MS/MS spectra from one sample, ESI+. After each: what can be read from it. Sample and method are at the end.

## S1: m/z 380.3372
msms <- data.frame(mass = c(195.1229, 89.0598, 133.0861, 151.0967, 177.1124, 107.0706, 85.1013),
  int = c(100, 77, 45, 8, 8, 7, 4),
  annotation = c("C8H19O5+", NA, NA, "C6H15O4+", NA, "C4H11O3+", "C6H13+"))
Call: [M+NH4]+ of C20H42O5; a weak lead is 3,6,9,12-Tetraoxatetracosan-1-ol, CCCCCCCCCCCCOCCOCCOCCOCCO or something close to it. Confidence 0.69. Elutes at 10.9 min.
Ranked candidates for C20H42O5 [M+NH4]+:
- 0.69 3,6,9,12-Tetraoxatetracosan-1-ol, CCCCCCCCCCCCOCCOCCOCCOCCO
- 0.09 2-[2-[2-(2-dodecan-2-yloxyethoxy)ethoxy]ethoxy]ethanol, CCCCCCCCCCC(C)OCCOCCOCCOCCO
- 0.06 2-[2-[2-(2-dodecan-3-yloxyethoxy)ethoxy]ethoxy]ethanol, CCCCCCCCCC(CC)OCCOCCOCCOCCO
- 0.16 not listed

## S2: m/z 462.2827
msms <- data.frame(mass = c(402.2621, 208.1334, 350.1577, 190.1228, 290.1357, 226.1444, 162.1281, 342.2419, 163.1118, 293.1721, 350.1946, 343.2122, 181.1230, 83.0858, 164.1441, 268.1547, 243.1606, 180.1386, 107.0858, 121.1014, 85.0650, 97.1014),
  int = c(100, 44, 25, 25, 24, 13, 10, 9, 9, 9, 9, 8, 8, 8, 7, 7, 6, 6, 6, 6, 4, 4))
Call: Formula candidates: C24H41NNaO6+ (score 0.17, explains 100%). Neutral losses: C2H4O2 to 402.2621. Small ions: 164.1441 C11H18N+, 163.1118 C11H15O+, 162.1281 C11H16N+, 121.1014 C9H13+, 107.0858 C8H11+, 83.0858 C6H11+. Elutes at 10.9 min.

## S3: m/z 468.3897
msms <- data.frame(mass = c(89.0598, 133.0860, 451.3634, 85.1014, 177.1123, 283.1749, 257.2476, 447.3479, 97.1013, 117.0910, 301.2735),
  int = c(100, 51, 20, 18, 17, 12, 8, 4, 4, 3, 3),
  annotation = c(NA, NA, "C24H51O7+ (NH3 lost)", "C6H13+", NA, "C12H27O7+", "C16H33O2+", NA, NA, NA, NA))
Call: C24H54NO7+; most likely C24H50O7 as [M+NH4]+. No structure assigned. Confidence 0.82. Elutes at 10.9 min.
Ranked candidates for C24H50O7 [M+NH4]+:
- 0.38 Hexaethylene glycol monododecyl ether, CCCCCCCCCCCCOCCOCCOCCOCCOCCOCCO
- 0.05 CCCCCCCCCCC(C)OCCOCCOCCOCCOCCOCCO (in silico)
- 0.57 not listed

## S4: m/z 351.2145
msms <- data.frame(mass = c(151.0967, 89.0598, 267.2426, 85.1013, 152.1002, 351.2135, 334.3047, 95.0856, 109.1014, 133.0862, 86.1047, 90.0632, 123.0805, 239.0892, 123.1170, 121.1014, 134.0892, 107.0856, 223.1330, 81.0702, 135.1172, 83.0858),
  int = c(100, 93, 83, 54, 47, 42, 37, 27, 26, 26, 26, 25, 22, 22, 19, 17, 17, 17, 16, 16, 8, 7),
  annotation = c("C6H15O4+", NA, NA, "C6H13+", NA, "C18H32NaO5+ precursor", NA, "C7H11+", "C8H13+", NA, NA, NA, "C8H11O+", "C10H16NaO5+", "C9H15+", "C9H13+", NA, "C8H11+", "C13H19O3+", "C6H9+", "C10H15+", "C6H11+"))
Call: Best ion formula, uncertain: C18H32NaO5+. Another ion of the same compound would help confirm this. Confidence 0.73. Elutes at 10.9 min.

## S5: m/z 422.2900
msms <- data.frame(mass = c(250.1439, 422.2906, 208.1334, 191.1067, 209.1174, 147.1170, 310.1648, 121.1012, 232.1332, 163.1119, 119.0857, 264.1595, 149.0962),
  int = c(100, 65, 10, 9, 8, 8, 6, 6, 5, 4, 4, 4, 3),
  annotation = c("C14H20NO3+", "C24H40NO5+ precursor", "C12H18NO2+", "C12H15O2+", "C12H17O3+", "C11H15+", "C16H24NO5+", "C9H13+", "C14H18NO2+", "C11H15O+", "C9H11+", NA, NA))
Call: Best ion formula, uncertain: C24H40NO5+. This scan alone may not settle the call. Confidence 0.71. Elutes at 10.9 min.

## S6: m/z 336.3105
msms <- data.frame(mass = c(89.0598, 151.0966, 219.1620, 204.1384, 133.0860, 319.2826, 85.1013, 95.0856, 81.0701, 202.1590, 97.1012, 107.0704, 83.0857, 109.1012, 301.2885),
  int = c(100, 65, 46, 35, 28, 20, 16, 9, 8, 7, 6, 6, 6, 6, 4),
  annotation = c(NA, "C6H15O4+", NA, NA, NA, NA, "C6H13+", "C7H11+", "C6H9+", NA, "C7H13+", "C4H11O3+", "C6H11+", "C8H13+", NA))
Call: [M+NH4]+ of C18H38O4; a weak lead is Triethylene Glycol Monododecyl Ether, CCCCCCCCCCCCOCCOCCOCCO or something close to it. Confidence 0.69. Elutes at 10.9 min.
Ranked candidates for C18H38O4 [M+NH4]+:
- 0.69 Triethylene Glycol Monododecyl Ether, CCCCCCCCCCCCOCCOCCOCCO
- 0.06 2-[2-[2-(10-methylundecoxy)ethoxy]ethoxy]ethanol, CC(C)CCCCCCCCCOCCOCCOCCO
- 0.05 2-[2-[2-(3-methylundecoxy)ethoxy]ethoxy]ethanol, CCCCCCCCC(C)CCOCCOCCOCCO
- 0.04 2-[2-[2-(9-methylundecoxy)ethoxy]ethoxy]ethanol, CCC(C)CCCCCCCCOCCOCCOCCO
- 0.03 2-[2-[2-(5-methylundecoxy)ethoxy]ethoxy]ethanol, CCCCCCC(C)CCCCOCCOCCOCCO
- 0.13 not listed

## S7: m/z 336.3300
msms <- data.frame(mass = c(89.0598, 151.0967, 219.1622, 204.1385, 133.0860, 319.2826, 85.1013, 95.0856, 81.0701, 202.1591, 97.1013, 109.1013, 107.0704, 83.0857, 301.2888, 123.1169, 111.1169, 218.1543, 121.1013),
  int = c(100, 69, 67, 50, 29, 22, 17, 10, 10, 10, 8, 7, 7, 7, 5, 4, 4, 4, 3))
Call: Small ions: 133.0860 C6H13O3+, 109.1013 C8H13+, 107.0704 C4H11O3+, 97.1013 C7H13+, 95.0856 C7H11+, 89.0598 C4H9O2+, 85.1013 C6H13+, 83.0857 C6H11+, 81.0701 C6H9+. Commonly read as 133.0860 (polyethylene glycol unit), 89.0598 (polyethylene glycol unit), though other structures fit. Elutes at 10.9 min.

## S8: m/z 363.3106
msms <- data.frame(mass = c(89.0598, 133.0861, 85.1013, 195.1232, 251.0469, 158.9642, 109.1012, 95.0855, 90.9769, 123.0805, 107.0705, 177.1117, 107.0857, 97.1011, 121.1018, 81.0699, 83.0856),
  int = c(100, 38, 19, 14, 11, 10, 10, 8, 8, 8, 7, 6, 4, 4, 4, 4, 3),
  annotation = c(NA, NA, "C6H13+", "C8H19O5+", NA, NA, "C8H13+", "C7H11+", NA, "C8H11O+", "C4H11O3+", NA, NA, NA, NA, NA, NA))
Call: [M+H]+ of C20H42O5; a weak lead is 3,6,9,12-Tetraoxatetracosan-1-ol, CCCCCCCCCCCCOCCOCCOCCOCCO or something close to it. Likely class: Organooxygen compounds. Confidence 0.57. Elutes at 10.9 min.
Ranked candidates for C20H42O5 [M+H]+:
- 0.30 3,6,9,12-Tetraoxatetracosan-1-ol, CCCCCCCCCCCCOCCOCCOCCOCCO
- 0.03 2-[2-[2-[2-(3-methylundecoxy)ethoxy]ethoxy]ethoxy]ethanol, CCCCCCCCC(C)CCOCCOCCOCCOCCO
- 0.67 not listed

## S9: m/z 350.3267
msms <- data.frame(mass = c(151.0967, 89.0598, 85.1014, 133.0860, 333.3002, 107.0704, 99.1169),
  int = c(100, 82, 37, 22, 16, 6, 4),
  annotation = c("C6H15O4+", NA, "C6H13+", NA, "C19H41O4+ (NH3 lost)", "C4H11O3+", NA))
Call: [M+NH4]+ of C19H40O4; a weak lead is 2-[2-(2-tridecoxyethoxy)ethoxy]ethanol, CCCCCCCCCCCCCOCCOCCOCCO or something close to it. Confidence 0.57. Elutes at 10.9 min.
Ranked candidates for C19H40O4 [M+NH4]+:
- 0.57 2-[2-(2-tridecoxyethoxy)ethoxy]ethanol, CCCCCCCCCCCCCOCCOCCOCCO
- 0.43 not listed

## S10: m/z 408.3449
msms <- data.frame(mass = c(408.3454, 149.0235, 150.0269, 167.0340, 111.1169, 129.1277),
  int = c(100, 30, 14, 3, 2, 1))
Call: Ion formula C23H47NNaO3+; adduct and structure open. Another ion of the same compound would help confirm this. Elutes at 10.9 min.

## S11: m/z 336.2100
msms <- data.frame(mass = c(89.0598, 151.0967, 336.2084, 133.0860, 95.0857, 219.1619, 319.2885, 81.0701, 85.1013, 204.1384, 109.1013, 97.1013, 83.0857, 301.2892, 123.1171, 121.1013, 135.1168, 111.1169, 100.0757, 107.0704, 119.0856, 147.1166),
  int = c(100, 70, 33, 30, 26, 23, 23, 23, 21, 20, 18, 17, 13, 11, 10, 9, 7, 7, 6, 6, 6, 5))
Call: Small ions: 151.0967 C6H15O4+, 147.1166 C11H15+, 135.1168 C10H15+, 133.0860 C6H13O3+, 123.1171 C9H15+, 121.1013 C9H13+, 119.0856 C9H11+, 111.1169 C8H15+, 109.1013 C8H13+, 107.0704 C4H11O3+, 100.0757 C5H10NO+, 97.1013 C7H13+, 95.0857 C7H11+, 89.0598 C4H9O2+, 85.1013 C6H13+, 83.0857 C6H11+, 81.0701 C6H9+. Commonly read as 133.0860 (polyethylene glycol unit), 89.0598 (polyethylene glycol unit), though other structures fit. Elutes at 11.0 min.

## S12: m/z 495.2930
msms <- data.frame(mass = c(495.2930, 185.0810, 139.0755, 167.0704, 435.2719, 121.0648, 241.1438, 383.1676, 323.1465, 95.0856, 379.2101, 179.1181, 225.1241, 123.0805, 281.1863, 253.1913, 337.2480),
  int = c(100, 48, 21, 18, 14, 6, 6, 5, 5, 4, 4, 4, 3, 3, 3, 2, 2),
  annotation = c("C25H44NaO8+ precursor", "C9H13O4+", "C8H11O2+", "C9H11O3+", "C23H40NaO6+ (C2H4O2 lost)", "C8H9O+", "C13H21O4+", "C17H28NaO8+", "C15H24NaO6+", "C7H11+", "C19H32NaO6+", NA, NA, "C8H11O+", NA, NA, NA))
Call: C25H44NaO8+; most likely C25H44O8 as [M+Na]+. No structure assigned. Confidence 0.73. Elutes at 11.0 min.

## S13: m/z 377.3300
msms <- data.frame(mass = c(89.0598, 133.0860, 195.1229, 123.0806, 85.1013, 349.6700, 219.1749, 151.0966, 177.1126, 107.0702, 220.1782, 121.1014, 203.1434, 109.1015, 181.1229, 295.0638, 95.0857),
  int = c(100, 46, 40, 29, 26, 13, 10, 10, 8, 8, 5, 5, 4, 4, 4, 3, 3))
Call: Small ions: 133.0860 C6H13O3+, 123.0806 C8H11O+, 107.0702 C4H11O3+, 89.0598 C4H9O2+, 85.1013 C6H13+. Commonly read as 133.0860 (polyethylene glycol unit), 89.0598 (polyethylene glycol unit), though other structures fit. Elutes at 11.0 min.

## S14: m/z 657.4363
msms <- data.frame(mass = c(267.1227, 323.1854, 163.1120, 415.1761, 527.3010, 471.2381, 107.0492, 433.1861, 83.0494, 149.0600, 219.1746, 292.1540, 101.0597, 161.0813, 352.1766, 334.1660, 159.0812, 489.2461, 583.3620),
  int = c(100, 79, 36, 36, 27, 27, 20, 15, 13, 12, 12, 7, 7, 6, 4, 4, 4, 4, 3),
  annotation = c("C14H19O5+", "C18H27O5+", "C11H15O+", "C23H27O7+", "C31H43O7+", "C27H35O7+", "C7H7O+", "C23H29O8+", "C5H7O+", "C9H9O2+", "C15H23O+", NA, "C5H9O2+", "C7H13O4+", NA, NA, NA, NA, NA))
Call: [M+H]+ of C39H60O8; best candidate, uncertain: CC(C)(C)c1cc(CCC(=O)OCC(CO)(CO)COC(=O)CCc2cc(C(C)(C)C)c(O)c(C(C)(C)C)c2)cc(C(C)(C)C)c1O. Likely class: Benzene and substituted derivatives. Confidence 0.62. Elutes at 11.0 min.
Ranked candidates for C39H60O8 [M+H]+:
- 0.62 CC(C)(C)c1cc(CCC(=O)OCC(CO)(CO)COC(=O)CCc2cc(C(C)(C)C)c(O)c(C(C)(C)C)c2)cc(C(C)(C)C)c1O
- 0.07 CC(C)(C)c1cc(CCC(=O)OCC(C)(COC(=O)CCc2cc(C(C)(C)C)c(O)c(C(C)(C)C)c2)C(O)O)cc(C(C)(C)C)c1O
- 0.31 not listed

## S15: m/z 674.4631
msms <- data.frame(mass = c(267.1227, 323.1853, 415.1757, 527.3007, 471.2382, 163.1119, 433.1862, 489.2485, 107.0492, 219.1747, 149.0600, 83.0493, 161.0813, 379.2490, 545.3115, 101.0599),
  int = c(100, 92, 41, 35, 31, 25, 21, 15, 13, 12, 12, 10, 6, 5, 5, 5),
  annotation = c("C14H19O5+", "C18H27O5+", NA, NA, NA, "C11H15O+", "C23H29O8+", "C27H37O8+", "C7H7O+ hydroxybenzyl", "C15H23O+", "C9H9O2+", "C5H7O+", "C7H13O4+", "C22H35O5+", "C31H45O8+", "C5H9O2+"))
Call: Likely CC(C)(C)c1cc(CCC(=O)OCC(CO)(CO)COC(=O)CCc2cc(C(C)(C)C)c(O)c(C(C)(C)C)c2)cc(C(C)(C)C)c1O (C39H60O8, [M+NH4]+). Likely class: Benzene and substituted derivatives. Confidence 0.77. Elutes at 11.0 min.
Ranked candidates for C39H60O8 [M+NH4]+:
- 0.77 CC(C)(C)c1cc(CCC(=O)OCC(CO)(CO)COC(=O)CCc2cc(C(C)(C)C)c(O)c(C(C)(C)C)c2)cc(C(C)(C)C)c1O
- 0.23 not listed

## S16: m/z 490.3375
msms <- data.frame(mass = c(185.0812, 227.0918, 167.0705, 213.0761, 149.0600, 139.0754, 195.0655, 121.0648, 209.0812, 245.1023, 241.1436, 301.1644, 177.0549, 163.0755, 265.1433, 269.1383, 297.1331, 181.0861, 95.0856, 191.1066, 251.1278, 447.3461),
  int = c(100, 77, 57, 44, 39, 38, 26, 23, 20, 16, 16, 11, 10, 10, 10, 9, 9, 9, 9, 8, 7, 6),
  annotation = c("C9H13O4+", "C11H15O5+", "C9H11O3+", "C10H13O5+", "C9H9O2+", "C8H11O2+", "C10H11O4+", "C8H9O+", "C11H13O4+", "C11H17O6+", "C13H21O4+", "C15H25O6+", "C10H9O3+", "C10H11O2+", "C15H21O4+", "C14H21O5+", NA, "C10H13O3+", "C7H11+", "C12H15O2+", "C14H19O4+", NA))
Call: C25H48NO8+; most likely C25H44O8 as [M+NH4]+. No structure assigned. Likely class: Carboxylic acids and derivatives. Confidence 0.87. Elutes at 11.0 min.

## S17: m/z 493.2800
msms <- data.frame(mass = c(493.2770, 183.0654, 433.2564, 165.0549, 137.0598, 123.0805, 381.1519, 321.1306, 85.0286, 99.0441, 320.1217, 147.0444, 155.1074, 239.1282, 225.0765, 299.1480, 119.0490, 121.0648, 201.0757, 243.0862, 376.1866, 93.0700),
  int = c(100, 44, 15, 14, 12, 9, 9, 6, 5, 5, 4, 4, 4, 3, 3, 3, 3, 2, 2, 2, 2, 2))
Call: Small ions: 155.1074 C9H15O2+, 123.0805 C8H11O+, 121.0648 C8H9O+, 99.0441 C5H7O2+, 85.0286 C4H5O2+. Elutes at 11.0 min.

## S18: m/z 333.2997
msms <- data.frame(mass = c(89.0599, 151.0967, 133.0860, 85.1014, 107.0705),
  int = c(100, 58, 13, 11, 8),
  annotation = c(NA, "C6H15O4+", NA, "C6H13+", "C4H11O3+"))
Call: [M+H]+ of C19H40O4; a weak lead is 2-[2-(2-tridecoxyethoxy)ethoxy]ethanol, CCCCCCCCCCCCCOCCOCCOCCO or something close to it. Confidence 0.62. Elutes at 11.0 min.
Ranked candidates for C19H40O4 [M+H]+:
- 0.62 2-[2-(2-tridecoxyethoxy)ethoxy]ethanol, CCCCCCCCCCCCCOCCOCCOCCO
- 0.04 2-[2-[2-(11-methyldodecoxy)ethoxy]ethoxy]ethanol, CC(C)CCCCCCCCCCOCCOCCOCCO
- 0.34 not listed

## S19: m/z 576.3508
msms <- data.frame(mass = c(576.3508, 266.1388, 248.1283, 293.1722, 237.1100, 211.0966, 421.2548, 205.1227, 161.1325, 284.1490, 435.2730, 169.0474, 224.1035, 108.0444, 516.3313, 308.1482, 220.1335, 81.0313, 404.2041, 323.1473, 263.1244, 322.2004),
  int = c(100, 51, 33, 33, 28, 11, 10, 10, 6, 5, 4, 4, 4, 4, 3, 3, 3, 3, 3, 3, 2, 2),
  annotation = c("C30H51NNaO8+ precursor", "C14H20NO4+", "C14H18NO3+", "C15H26NaO4+", "C11H18NaO4+", "C11H15O4+", NA, "C13H17O2+", "C12H17+", "C14H22NO5+", NA, "C6H10NaO4+", NA, "C6H6NO+", "C28H47NNaO6+ (C2H4O2 lost)", "C14H23NNaO5+", "C13H18NO2+", "C3H6NaO+", "C20H31NNaO6+", "C15H24NaO6+", NA, NA))
Call: Best ion formula, uncertain: C30H51NNaO8+. Another ion of the same compound would help confirm this. Confidence 0.66. Elutes at 11.1 min.

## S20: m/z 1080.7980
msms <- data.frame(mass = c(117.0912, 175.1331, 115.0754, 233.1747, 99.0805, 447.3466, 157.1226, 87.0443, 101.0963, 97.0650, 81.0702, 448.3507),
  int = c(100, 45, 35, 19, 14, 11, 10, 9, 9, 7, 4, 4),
  annotation = c("C6H13O2+", "C9H19O3+", "C6H11O2+", "C12H25O4+", "C6H11O+", "C28H47O4+", "C9H17O2+", "C4H7O2+", "C6H13O+", "C6H9O+", "C6H9+", NA))
Call: [M+NH4]+ of C54H110O19; best candidate, uncertain: CC(O)COC(C)COC(C)COC(C)COC(C)COC(C)COC(C)COC(C)COC(C)COC(C)COC(C)COC(C)COC(C)COC(C)COC(C)COC(C)COC(C)COC(C)CO. Confidence 0.64. Elutes at 11.1 min.
Ranked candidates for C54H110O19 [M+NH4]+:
- 0.64 CC(O)COC(C)COC(C)COC(C)COC(C)COC(C)COC(C)COC(C)COC(C)COC(C)COC(C)COC(C)COC(C)COC(C)COC(C)COC(C)COC(C)COC(C)CO
- 0.36 not listed

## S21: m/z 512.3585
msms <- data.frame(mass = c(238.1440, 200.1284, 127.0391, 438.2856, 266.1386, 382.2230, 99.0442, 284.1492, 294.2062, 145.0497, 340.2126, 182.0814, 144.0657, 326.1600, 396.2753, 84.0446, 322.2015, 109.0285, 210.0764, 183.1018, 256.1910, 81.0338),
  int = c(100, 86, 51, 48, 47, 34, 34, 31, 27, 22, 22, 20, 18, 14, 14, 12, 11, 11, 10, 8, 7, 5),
  annotation = c("C13H20NO3+", "C10H18NO3+", "C6H7O3+", "C24H40NO6+ (C4H10O lost)", "C14H20NO4+", "C20H32NO6+", "C5H7O2+", "C14H22NO5+", "C17H28NO3+", "C6H9O4+", "C18H30NO5+", "C9H12NO3+", "C6H10NO3+", "C16H24NO6+", "C22H38NO5+", "C4H6NO+", "C18H28NO4+", "C6H5O2+", "C10H12NO4+", "C10H15O3+", "C14H26NO3+", "C5H5O+"))
Call: Best ion formula, uncertain: C28H50NO7+. Confidence 0.64. Elutes at 11.1 min.

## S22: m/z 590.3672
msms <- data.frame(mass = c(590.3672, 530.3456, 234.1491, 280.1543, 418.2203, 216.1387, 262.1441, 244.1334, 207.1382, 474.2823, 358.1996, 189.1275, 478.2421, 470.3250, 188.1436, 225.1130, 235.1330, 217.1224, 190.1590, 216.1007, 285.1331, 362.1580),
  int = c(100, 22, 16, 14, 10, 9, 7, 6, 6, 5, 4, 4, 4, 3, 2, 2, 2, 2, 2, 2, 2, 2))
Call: Formula candidates: C26H57NO11P+ (score 0.74, explains 97%); C31H53NNaO8+ (score 0.25, explains 97%). If right, neutral C26H56NO11P, [M+H]+. Assuming C26H57NO11P+: assigned ions: 530.3456 C24H53NO9P+, 478.2421 C18H41NO11P+, 474.2823 C20H45NO9P+, 470.3250 C22H49NO7P+, 418.2203 C16H37NO9P+, 362.1580 C12H29NO9P+, 358.1996 C14H33NO7P+, 285.1331 C14H21O6+, 280.1543 C15H22NO4+, 262.1441 C15H20NO3+, 244.1334 C15H18NO2+, 235.1330 C14H19O3+, 234.1491 C14H20NO2+, 225.1130 C12H17O4+, 217.1224 C14H17O2+, 216.1387 C14H18NO+, 216.1007 C6H19NO5P+, 207.1382 C13H19O2+, 190.1590 C13H20N+, 189.1275 C13H17O+, 188.1436 C13H18N+. Neutral losses: C2H4O2 to 530.3456. Elutes at 11.1 min.

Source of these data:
Organism: Pseudo-nitzschia delicatissima
Mass spectrometer: Q-Exactive
Sample metadata: extract: filtered (DOM); material: culture dissolved organic matter
Title: Pseudonitzschia Metabolomes
